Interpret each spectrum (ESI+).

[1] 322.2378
57.0706  20% C4H9+; 62.0607  100% C2H8NO+; 87.0447  3%; 107.0499  4% C7H7O+;
149.0602  8% C9H9O2+ loss of C10H23NO; 163.1120  27% C11H15O+ loss of C8H17NO2; 210.1127  51% C11H16NO3+ loss of C8H16; 219.1746  8% C15H23O+ loss of C4H9NO2;
220.2524  7%; 266.1748  51%
Annotation?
[M+H]+ of C19H31NO3; a weak lead is CC(C)(C)c1cc(CCC(=O)NCCO)cc(C(C)(C)C)c1O or something close to it. Estimated probability 0.51. Elutes at 8.2 min.
Candidates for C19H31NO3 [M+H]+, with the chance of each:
- 40% CC(C)(C)c1cc(CCC(=O)NCCO)cc(C(C)(C)C)c1O
- 5% CC(C)(C)c1cc(CCC(=O)OCCN)cc(C(C)(C)C)c1O (in silico)
- 55% something else

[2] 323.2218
109.1017  75% C8H13+; 123.1172  38% C9H15+; 133.1016  33% C10H13+ loss of C9H18O4; 173.1334  30% C13H17+ loss of C6H14O4;
185.1327  31%; 241.1946  93%; 259.2056  100% C18H27O+ loss of CH2O2 + H2O; 277.2165  36% C18H29O2+ loss of CH2O2;
287.2011  61% C19H27O2+ loss of 2 H2O; 305.2107  64%
Annotation?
C19H31O4+; most likely C19H30O4 as [M+H]+. No structure assigned. Estimated probability 0.87. Elutes at 8.3 min.

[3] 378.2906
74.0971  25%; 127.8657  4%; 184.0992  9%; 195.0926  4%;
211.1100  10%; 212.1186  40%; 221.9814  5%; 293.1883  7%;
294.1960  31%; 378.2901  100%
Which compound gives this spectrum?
Low-mass fragments fit 74.0971 C4H12N+. Elutes at 8.4 min.

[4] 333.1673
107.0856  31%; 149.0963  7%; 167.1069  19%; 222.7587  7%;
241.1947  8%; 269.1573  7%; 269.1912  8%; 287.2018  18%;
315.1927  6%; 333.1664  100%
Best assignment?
Best ion formula, uncertain: C17H26NaO5+. Elutes at 8.6 min.

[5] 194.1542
58.0656  12% C3H8N+ loss of C9H12O; 135.0443  49%; 138.0915  74% C8H12NO+ loss of C4H8; 141.9706  9%;
152.1436  7% C10H18N+ loss of C2H2O; 162.1285  4% C11H16N+ loss of CH4O; 170.9728  9%; 171.0133  4%;
177.1503  5%; 194.1538  100% C12H20NO+ precursor
Annotation?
C12H20NO+; most likely C12H19NO as [M+H]+. No structure assigned. Estimated probability 0.76. Elutes at 8.6 min.

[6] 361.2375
107.0857  6% C8H11+; 109.1014  6% C8H13+; 207.1380  14% C13H19O2+ loss of C9H14O2; 229.1583  9%;
233.1544  6% C15H21O2+ loss of C7H12O2; 285.2215  6% C20H29O+ loss of C2H4O3; 297.2210  29%; 315.2324  23% C21H31O2+ loss of CH2O2;
331.2257  9%; 361.2371  100% C22H33O4+ precursor
Identity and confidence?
C22H33O4+; most likely C22H32O4 as [M+H]+. No structure assigned. Estimated probability 0.84. Elutes at 8.7 min.
Candidates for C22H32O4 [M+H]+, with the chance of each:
- 8% CC(C(=O)O)C1CCC2C3CCC4CC5CCC4(C)C3(O5)C(=O)CC12C
- 4% C=C1OCCC12CCC1(O2)C(C)CC(C)C2C3(C)CCCC21COC3=O
- 88% something else

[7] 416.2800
57.0707  6% C4H9+; 67.9756  6%; 74.0972  100% C4H12N+; 131.0845  6%;
164.8387  6%; 303.3325  9%
What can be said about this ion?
Best ion formula, uncertain: C25H38NO4+. Estimated probability 0.54. Elutes at 8.8 min.

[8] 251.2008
81.0705  22% C6H9+ loss of C10H18O2; 95.0861  37% C7H11+ loss of C9H16O2; 98.9846  33%; 109.1014  35% C8H13+ loss of C8H14O2;
121.1010  19% C9H13+ loss of C7H14O2; 123.1168  22% C9H15+ loss of C7H12O2; 135.1166  18% C10H15+ loss of C6H12O2; 191.1795  100% C14H23+ loss of C2H4O2;
204.9290  35%; 251.2019  24% C16H27O2+ precursor
Which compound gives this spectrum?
Tentatively Sclareolide, CC1(C)CCCC2(C)C1CCC1(C)OC(=O)CC12 (C16H26O2, [M+H]+). Class: Naphthofurans. Estimated probability 0.62. Elutes at 8.8 min.
Candidates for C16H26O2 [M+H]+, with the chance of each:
- 62% Sclareolide, CC1(C)CCCC2(C)C1CCC1(C)OC(=O)CC12
- 7% CC1CCC2C(C)(C)CCCC23OC(=O)CC13C
- 6% CC1CC2C(C)(C)CCCC2(C)C2CC(=O)OC12
- 5% CC1CCC2C(C)(C)CCCC23CC(=O)OC13C
- 3% CC1CCCC2(C)C1CCC(C)C21CCC(=O)O1
- 17% something else

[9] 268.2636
57.0706  9% C4H9+; 67.0547  3% C5H7+; 71.0864  7% C5H11+ loss of C12H23NO; 81.0702  4% C6H9+ loss of C11H25NO;
85.1015  5% C6H13+ loss of C11H21NO; 95.0860  6% C7H11+ loss of C10H23NO; 184.1122  4%; 212.1067  11%;
221.9046  5%; 268.2633  100% C17H34NO+ precursor
What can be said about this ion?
C17H34NO+; most likely C17H33NO as [M+H]+. No structure assigned. Estimated probability 0.79. Elutes at 9.0 min.

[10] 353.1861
80.9484  4%; 221.1094  5%; 268.0968  100% C16H14NO3+ loss of C5H11N; 286.1071  15%;
330.2220  15%
Identity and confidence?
C21H25N2O3+; most likely C21H24N2O3 as [M+H]+. No structure assigned. Estimated probability 0.90. Elutes at 9.0 min.
Candidates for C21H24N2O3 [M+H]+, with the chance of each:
- 7% methyl 4-[[3-(piperidin-1-ylmethyl)benzoyl]amino]benzoate, COC(=O)c1ccc(NC(=O)c2cccc(CN3CCCCC3)c2)cc1
- 3% methyl 4-[[4-(piperidin-1-ylmethyl)benzoyl]amino]benzoate, COC(=O)c1ccc(NC(=O)c2ccc(CN3CCCCC3)cc2)cc1
- 90% something else

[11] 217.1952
56.9655  100%; 95.0858  14% C7H11+ loss of C9H14; 105.0700  16% C8H9+ loss of C8H16; 119.0857  24% C9H11+ loss of C7H14;
133.1007  25% C10H13+ loss of C6H12; 135.1169  15% C10H15+ loss of C6H10; 147.1166  21% C11H15+ loss of C5H10; 161.1322  17% C12H17+ loss of C4H8;
206.0648  15%; 217.1951  57% C16H25+ precursor
What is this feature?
Composition C16H25+; not identified further. Estimated probability 1.00. Elutes at 9.0 min.

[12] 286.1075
85.0654  8% C5H9O+; 165.1162  4%; 212.1063  8%; 220.0792  11%;
226.1301  4%; 268.0970  100% C16H14NO3+ loss of H2O; 286.1067  16% C16H16NO4+ precursor
What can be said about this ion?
Tentatively Coumarin 343, O=C(O)c1cc2cc3c4c(c2oc1=O)CCCN4CCC3 (C16H15NO4, [M+H]+). Estimated probability 0.53. Elutes at 9.2 min.
Candidates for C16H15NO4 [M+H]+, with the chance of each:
- 53% Coumarin 343, O=C(O)c1cc2cc3c4c(c2oc1=O)CCCN4CCC3
- 47% something else

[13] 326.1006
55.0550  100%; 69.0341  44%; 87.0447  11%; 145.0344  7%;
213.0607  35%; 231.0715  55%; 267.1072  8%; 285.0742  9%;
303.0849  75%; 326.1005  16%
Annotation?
Low-mass fragments fit 87.0447 C4H7O2+, 69.0341 C4H5O+. Elutes at 9.4 min.

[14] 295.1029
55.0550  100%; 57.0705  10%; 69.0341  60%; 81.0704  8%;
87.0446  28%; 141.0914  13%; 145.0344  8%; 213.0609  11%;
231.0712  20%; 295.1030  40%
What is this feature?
Low-mass fragments fit 87.0446 C4H7O2+, 81.0704 C6H9+, 69.0341 C4H5O+, 57.0705 C4H9+. Elutes at 9.4 min.

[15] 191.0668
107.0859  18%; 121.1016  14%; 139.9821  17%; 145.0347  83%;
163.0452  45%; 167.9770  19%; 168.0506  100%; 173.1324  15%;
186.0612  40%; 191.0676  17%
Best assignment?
Low-mass fragments fit 107.0859 C8H11+. Elutes at 9.4 min.

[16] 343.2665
67.0550  12% C5H7+; 69.0704  11% C5H9+; 77.0059  45% C2H5OS+; 81.0704  21% C6H9+;
95.0164  100% C2H7O2S+; 95.0860  21% C7H11+; 109.1020  11% C8H13+; 118.0324  11%;
249.1083  13%; 325.2551  31%
Annotation?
C20H39O2S+; most likely C20H38O2S as [M+H]+. No structure assigned. Estimated probability 0.74. Elutes at 9.4 min.
Candidates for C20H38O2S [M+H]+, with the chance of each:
- 18% CCCCCC=CCC=CCCCCCCCCS(=O)CCO (in silico)
- 82% something else

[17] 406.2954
57.0705  10% C4H9+; 63.9629  5%; 74.0970  100% C4H12N+; 83.1053  6%;
126.1271  6% C8H16N+; 140.0649  5%; 224.2202  7%; 374.9022  6%;
406.2937  39% C24H40NO4+ precursor
What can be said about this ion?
Best ion formula, uncertain: C24H40NO4+. Estimated probability 0.81. Elutes at 9.4 min.

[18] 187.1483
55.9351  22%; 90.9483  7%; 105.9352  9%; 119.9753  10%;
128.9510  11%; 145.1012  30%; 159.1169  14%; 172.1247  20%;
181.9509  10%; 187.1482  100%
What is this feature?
Best ion formula, uncertain: C14H19+. Elutes at 9.4 min.

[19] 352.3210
57.0705  31% C4H9+; 67.0549  56% C5H7+; 69.0705  34% C5H9+; 81.0704  90% C6H9+;
83.0860  33% C6H11+; 93.0702  25% C7H9+; 95.0860  100% C7H11+; 109.1017  57% C8H13+;
123.1171  25% C9H15+; 335.2931  40%
Identity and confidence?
C22H42NO2+; most likely C22H38O2 as [M+NH4]+. No structure assigned. Class: Fatty Acyls. Estimated probability 0.89. Elutes at 9.5 min.

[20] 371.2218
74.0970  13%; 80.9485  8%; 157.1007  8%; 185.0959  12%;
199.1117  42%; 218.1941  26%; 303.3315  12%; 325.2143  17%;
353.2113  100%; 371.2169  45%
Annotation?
Precursor loses H2O to 353.2113. Low-mass fragments fit 74.0970 C4H12N+. Elutes at 9.5 min.

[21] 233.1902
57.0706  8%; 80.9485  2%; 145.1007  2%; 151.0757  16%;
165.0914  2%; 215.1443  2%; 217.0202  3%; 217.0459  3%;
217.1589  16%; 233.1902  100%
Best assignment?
Composition C16H25O+; not identified further. Elutes at 9.5 min.

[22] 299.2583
57.0706  39% C4H9+; 69.0705  30% C5H9+; 81.0704  27% C6H9+; 83.0862  26% C6H11+;
95.0860  24% C7H11+; 97.1016  20% C7H13+; 109.1014  21% C8H13+ loss of C10H22O3; 197.1326  16%;
211.1480  100%; 253.1950  98%
Which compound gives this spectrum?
Composition C18H35O3+; not identified further. Estimated probability 1.00. Elutes at 9.6 min.
Candidates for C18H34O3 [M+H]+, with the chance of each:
- 11% FA 18:1+1O, CCCCCCCCC1OC1CCCCCCCC(=O)O
- 89% something else

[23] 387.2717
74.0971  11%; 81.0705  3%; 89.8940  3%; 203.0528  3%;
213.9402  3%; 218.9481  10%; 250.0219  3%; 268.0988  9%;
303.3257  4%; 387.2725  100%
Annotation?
Low-mass fragments fit 81.0705 C6H9+, 74.0971 C4H12N+. Elutes at 9.6 min.

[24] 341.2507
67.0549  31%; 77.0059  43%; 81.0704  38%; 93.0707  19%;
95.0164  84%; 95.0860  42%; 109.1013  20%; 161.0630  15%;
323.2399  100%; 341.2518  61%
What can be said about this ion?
Precursor loses H2O to 323.2399. Low-mass fragments fit 109.1013 C8H13+, 95.0860 C7H11+, 93.0707 C7H9+, 81.0704 C6H9+, 67.0549 C5H7+. Elutes at 9.7 min.

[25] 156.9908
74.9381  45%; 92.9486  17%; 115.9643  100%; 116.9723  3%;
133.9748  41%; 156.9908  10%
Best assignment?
Reads as inorganic or metal-containing ion. Estimated probability 0.80. Elutes at 9.7 min.

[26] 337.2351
57.0342  6% C3H5O+; 67.0550  10% C5H7+; 69.0704  9% C5H9+; 81.0705  19% C6H9+;
83.0862  9% C6H11+; 95.0859  17% C7H11+; 97.1019  6% C7H13+; 109.1018  7% C8H13+;
123.1179  5% C9H15+; 337.2344  100% C18H34NaO4+ precursor
Annotation?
Best ion formula, uncertain: C18H34NaO4+. Estimated probability 0.53. Elutes at 9.7 min.

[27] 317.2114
163.1117  15% C11H15O+ loss of C9H14O2; 187.1120  11% C13H15O+ loss of C7H14O2; 188.1152  16%; 189.1189  14%;
197.1325  13% C15H17+ loss of C5H12O3; 215.1434  18% C15H19O+ loss of C5H10O2; 253.1949  11% C19H25+ loss of CH2O2 + H2O; 261.1485  23% C16H21O3+ loss of C4H8;
271.2054  24%; 317.2105  100% C20H29O3+ precursor
Best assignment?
C20H29O3+; most likely C20H28O3 as [M+H]+. No structure assigned. Class: Prenol lipids. Estimated probability 0.88. Elutes at 9.8 min.

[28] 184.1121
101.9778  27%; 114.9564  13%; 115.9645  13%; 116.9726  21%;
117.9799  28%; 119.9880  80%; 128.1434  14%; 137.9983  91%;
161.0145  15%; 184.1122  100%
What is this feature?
Best ion formula, uncertain: C13H14N+. This spectrum alone may not be enough to confirm it. Some main peaks are unassigned, so the spectrum may be mixed. Elutes at 9.9 min.

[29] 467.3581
57.0706  26% C4H9+; 71.0861  29% C5H11+; 73.0653  9% C4H9O+; 85.1017  30% C6H13+;
87.0443  5% C4H7O2+; 89.0602  100% C4H9O2+; 133.0860  28% C6H13O3+; 198.9651  8%;
218.9589  5%; 355.0793  5%
Annotation?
[M+H]+ of C24H50O8; a weak lead is CCCCCCCCCCOCCOCCOCCOCCOCCOCCOCCO or something close to it. Class: Organooxygen compounds. Estimated probability 0.55. Elutes at 9.9 min.
Candidates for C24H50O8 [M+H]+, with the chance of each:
- 55% CCCCCCCCCCOCCOCCOCCOCCOCCOCCOCCO
- 45% something else

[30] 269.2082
57.0706  14% C4H9+; 69.0706  7% C5H9+; 71.0862  9% C5H11+ loss of C9H19NaO3; 80.9484  7%;
81.0705  7% C6H9+ loss of C8H21NaO3; 83.0860  7% C6H11+ loss of C8H19NaO3; 95.0860  9% C7H11+ loss of C7H19NaO3; 217.7504  12%;
223.2066  8%; 269.2096  100% C14H30NaO3+ precursor
What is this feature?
[M+Na]+ of C14H30O3; a weak lead is 2-(2-decoxyethoxy)ethanol, CCCCCCCCCCOCCOCCO or something close to it. Another ion of the same compound would help confirm this. Estimated probability 0.53. Elutes at 9.9 min.

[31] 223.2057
57.0706  100% C4H9+ loss of C11H18O; 67.0549  25% C5H7+ loss of C10H20O; 69.0705  25% C5H9+ loss of C10H18O; 79.0549  24% C6H7+ loss of C9H20O;
81.0704  32% C6H9+ loss of C9H18O; 85.0653  58% C5H9O+ loss of C10H18; 93.0702  24% C7H9+ loss of C8H18O; 95.0860  27% C7H11+ loss of C8H16O;
218.7593  22%; 223.2058  74% C15H27O+ precursor
Which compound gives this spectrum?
C15H27O+; most likely C15H26O as [M+H]+. No structure assigned. Estimated probability 0.85. Elutes at 9.9 min.
Candidates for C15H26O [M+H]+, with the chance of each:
- 17% nerolidol, C=CC(C)(O)CCC=C(C)CCC=C(C)C
- 5% pentadec-1-yn-6-one, C#CCCCC(=O)CCCCCCCCC
- 4% Bisabolol, CC(C)=CCCC(C)(O)C1CC=C(C)CC1
- 74% something else

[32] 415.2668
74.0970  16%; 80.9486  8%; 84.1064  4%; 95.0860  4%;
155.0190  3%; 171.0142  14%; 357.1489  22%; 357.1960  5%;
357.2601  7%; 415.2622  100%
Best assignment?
Low-mass fragments fit 95.0860 C7H11+, 74.0970 C4H12N+. Elutes at 10.0 min.

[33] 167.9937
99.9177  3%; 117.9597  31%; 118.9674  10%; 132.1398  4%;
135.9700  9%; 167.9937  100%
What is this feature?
Reads as inorganic or metal-containing ion. Estimated probability 0.65. Elutes at 10.0 min.

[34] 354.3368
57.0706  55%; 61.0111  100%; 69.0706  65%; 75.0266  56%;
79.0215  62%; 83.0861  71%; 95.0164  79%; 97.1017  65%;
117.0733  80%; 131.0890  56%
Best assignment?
Best ion formula, uncertain: C22H44NO2+. Some main peaks are unassigned, so the spectrum may be mixed. Elutes at 10.0 min.

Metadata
Instrument: Q Exactive HF
Preparation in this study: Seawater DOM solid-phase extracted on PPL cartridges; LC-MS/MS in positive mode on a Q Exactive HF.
Run type: pooled QC
Method: LC-MS/MS positive mode, Q Exactive HF
Data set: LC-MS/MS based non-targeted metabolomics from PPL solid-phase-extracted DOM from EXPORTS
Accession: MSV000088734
